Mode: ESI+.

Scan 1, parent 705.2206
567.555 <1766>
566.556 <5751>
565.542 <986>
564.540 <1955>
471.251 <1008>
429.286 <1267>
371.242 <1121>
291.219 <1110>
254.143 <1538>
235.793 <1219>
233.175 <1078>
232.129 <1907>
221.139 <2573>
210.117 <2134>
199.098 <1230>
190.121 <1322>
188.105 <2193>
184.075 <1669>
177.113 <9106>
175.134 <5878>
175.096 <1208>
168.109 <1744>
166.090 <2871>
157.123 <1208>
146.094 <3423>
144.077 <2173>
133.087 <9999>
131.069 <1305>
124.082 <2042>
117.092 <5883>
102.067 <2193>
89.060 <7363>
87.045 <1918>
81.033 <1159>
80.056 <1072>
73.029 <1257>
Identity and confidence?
Small ions: 117.092 C6H13O2+, 89.060 C4H9O2+, 87.045 C4H7O2+, 73.029 C3H5O2+. RT = 8.2 min

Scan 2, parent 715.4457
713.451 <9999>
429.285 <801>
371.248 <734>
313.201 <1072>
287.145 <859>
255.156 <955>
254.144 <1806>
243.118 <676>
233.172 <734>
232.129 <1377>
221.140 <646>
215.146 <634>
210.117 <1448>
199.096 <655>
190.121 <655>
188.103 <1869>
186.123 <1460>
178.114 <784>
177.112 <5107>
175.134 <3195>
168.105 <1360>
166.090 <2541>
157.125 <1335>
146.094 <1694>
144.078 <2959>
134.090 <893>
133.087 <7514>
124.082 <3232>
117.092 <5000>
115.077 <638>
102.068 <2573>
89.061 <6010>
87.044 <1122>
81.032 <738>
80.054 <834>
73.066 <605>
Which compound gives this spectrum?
Small ions: 117.092 C6H13O2+, 89.061 C4H9O2+, 87.044 C4H7O2+. RT = 8.3 min

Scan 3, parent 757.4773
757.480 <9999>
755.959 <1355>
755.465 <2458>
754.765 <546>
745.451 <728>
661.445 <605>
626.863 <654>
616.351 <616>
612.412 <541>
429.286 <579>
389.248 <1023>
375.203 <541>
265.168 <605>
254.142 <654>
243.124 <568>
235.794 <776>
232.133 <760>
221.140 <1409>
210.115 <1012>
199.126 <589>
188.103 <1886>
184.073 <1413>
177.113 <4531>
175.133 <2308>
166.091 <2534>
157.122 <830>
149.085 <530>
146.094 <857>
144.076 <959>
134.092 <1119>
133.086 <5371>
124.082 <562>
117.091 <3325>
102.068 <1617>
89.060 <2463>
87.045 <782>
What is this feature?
Small ions: 144.076 C5H10N3O2+, 117.091 C6H13O2+, 89.060 C4H9O2+. RT = 8.5 min

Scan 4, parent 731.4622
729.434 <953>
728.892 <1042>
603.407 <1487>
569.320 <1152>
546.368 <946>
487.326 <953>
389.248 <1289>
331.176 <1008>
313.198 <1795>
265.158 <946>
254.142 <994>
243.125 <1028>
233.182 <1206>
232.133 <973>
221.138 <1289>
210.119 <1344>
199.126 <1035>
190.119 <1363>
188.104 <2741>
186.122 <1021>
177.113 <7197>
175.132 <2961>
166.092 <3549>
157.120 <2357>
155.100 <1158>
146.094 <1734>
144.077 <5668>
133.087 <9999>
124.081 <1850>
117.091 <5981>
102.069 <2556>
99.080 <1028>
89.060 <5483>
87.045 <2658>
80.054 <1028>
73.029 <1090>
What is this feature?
Small ions: 117.091 C6H13O2+, 89.060 C4H9O2+, 87.045 C4H7O2+, 73.029 C3H5O2+. RT = 8.5 min

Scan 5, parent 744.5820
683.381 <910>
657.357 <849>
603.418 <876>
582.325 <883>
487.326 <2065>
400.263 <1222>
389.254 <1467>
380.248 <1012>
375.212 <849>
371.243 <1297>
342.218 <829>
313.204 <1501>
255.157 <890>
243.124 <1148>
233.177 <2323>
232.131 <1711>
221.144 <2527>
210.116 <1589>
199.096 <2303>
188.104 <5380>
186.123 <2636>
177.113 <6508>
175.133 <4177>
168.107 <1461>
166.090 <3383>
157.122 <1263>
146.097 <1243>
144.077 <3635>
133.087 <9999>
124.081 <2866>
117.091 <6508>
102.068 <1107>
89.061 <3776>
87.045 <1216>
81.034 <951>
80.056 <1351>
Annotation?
Tentative composition C38H82NO12+. RT = 8.6 min

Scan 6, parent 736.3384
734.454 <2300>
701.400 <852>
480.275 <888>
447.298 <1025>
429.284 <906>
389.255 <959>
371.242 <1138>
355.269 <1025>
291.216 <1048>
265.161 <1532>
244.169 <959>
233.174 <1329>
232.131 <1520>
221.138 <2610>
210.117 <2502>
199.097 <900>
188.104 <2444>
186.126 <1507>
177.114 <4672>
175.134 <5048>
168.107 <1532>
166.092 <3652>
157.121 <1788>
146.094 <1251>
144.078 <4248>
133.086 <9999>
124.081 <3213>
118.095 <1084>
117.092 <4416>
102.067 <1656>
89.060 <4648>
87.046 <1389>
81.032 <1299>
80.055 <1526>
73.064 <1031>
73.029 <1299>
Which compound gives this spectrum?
Small ions: 117.092 C6H13O2+, 89.060 C4H9O2+, 73.029 C3H5O2+. RT = 8.6 min

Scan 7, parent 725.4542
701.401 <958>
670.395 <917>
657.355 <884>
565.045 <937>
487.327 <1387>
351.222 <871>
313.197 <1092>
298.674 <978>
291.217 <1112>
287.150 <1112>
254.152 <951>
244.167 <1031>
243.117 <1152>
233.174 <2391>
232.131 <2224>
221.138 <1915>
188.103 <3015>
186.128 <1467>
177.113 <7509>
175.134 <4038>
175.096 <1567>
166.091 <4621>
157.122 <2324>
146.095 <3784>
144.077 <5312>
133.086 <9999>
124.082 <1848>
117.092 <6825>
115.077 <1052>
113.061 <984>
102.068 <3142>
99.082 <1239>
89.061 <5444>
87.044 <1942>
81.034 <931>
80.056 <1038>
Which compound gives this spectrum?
Small ions: 87.044 C4H7O2+, 81.034 C5H5O+. RT = 8.6 min

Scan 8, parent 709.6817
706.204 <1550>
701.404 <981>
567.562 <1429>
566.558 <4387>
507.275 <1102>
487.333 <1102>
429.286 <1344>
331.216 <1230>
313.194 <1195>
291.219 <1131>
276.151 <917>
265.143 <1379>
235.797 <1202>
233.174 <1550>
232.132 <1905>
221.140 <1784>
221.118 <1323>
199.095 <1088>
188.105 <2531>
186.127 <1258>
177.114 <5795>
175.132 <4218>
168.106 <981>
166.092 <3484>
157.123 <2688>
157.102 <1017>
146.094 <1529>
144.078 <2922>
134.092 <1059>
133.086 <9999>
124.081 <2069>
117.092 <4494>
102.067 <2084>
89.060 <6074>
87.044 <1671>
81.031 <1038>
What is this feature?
Small ions: 157.123 C9H17O2+, 157.102 C12H13+, 117.092 C6H13O2+, 89.060 C4H9O2+, 87.044 C4H7O2+. RT = 8.6 min

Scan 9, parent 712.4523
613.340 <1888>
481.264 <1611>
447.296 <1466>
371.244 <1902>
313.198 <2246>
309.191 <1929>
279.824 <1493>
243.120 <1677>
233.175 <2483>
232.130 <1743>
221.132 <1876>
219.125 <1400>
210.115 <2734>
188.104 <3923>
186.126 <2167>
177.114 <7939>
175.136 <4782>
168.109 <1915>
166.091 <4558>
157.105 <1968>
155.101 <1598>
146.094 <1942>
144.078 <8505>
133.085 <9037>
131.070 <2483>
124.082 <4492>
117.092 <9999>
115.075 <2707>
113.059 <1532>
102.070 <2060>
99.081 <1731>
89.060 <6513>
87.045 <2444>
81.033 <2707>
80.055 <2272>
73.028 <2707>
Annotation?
Small ions: 99.081 C6H11O+, 89.060 C4H9O2+, 73.028 C3H5O2+. RT = 8.6 min

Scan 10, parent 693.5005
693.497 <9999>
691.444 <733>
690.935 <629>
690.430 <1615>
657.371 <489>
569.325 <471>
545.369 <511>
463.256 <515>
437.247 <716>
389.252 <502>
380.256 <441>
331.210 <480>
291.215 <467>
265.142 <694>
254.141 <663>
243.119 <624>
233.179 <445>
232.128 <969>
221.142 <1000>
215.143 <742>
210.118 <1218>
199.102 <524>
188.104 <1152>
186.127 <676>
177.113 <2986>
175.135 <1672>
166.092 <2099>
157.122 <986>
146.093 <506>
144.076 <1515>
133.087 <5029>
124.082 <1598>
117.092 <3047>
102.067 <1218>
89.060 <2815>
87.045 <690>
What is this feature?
Small ions: 157.122 C9H17O2+, 89.060 C4H9O2+. RT = 8.7 min

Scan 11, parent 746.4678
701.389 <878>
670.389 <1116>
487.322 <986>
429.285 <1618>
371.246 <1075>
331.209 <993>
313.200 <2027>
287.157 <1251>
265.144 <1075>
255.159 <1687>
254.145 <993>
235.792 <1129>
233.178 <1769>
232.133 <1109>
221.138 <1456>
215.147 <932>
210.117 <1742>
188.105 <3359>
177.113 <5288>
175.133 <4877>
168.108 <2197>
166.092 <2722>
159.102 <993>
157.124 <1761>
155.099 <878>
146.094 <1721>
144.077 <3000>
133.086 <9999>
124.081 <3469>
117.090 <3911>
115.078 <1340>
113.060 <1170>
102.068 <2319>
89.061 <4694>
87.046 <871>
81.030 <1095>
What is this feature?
Small ions: 159.102 C8H15O3+, 113.060 C6H9O2+. RT = 8.7 min

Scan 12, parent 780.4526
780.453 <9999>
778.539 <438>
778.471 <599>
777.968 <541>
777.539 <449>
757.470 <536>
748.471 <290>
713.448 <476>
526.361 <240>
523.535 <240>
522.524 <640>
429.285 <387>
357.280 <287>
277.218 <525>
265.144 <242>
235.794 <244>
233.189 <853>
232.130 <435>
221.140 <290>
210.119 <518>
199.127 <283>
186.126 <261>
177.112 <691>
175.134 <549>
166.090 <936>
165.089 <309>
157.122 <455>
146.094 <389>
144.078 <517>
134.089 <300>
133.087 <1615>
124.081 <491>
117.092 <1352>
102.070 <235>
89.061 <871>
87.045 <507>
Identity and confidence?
No confident match or formula. RT = 8.8 min

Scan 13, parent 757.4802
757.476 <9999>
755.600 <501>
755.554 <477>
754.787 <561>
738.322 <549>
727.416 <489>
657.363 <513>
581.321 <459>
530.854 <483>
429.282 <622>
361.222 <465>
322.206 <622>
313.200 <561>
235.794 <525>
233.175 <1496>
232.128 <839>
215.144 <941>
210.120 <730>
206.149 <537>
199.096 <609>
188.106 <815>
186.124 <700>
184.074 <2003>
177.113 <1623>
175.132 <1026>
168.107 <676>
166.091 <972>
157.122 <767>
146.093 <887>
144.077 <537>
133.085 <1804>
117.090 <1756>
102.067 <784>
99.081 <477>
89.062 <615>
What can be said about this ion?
Small ions: 157.122 C9H17O2+, 99.081 C6H11O+. RT = 9.2 min

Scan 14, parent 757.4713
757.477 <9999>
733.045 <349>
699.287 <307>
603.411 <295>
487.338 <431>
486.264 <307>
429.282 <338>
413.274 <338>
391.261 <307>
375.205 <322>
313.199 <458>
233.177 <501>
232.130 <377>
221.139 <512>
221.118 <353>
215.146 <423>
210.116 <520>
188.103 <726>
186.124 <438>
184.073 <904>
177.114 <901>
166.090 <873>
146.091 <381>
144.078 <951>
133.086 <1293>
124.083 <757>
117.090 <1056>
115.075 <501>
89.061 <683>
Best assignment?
Small ions: 146.091 C5H12N3O2+. RT = 9.3 min

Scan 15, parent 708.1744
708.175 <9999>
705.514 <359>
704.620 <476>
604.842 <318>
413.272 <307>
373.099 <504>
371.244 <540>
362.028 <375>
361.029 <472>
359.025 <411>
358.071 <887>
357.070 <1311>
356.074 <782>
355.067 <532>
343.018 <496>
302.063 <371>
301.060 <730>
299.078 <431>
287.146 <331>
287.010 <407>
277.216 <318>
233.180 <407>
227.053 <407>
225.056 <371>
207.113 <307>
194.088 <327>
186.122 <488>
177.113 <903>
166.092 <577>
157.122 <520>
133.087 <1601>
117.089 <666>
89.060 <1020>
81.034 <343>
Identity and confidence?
Small ions: 157.122 C9H17O2+, 89.060 C4H9O2+. RT = 9.3 min

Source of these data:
Species: Homo sapiens
Instrument: maXis
Preparation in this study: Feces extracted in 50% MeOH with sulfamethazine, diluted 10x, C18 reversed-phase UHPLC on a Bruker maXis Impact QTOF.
This injection: material: feces; extract: 50% methanol; treatment: with buffer; method: C18 RP-UHPLC, Bruker maXis Impact; clinical group: HIV infection with opioid and methamphetamine addiction
Title: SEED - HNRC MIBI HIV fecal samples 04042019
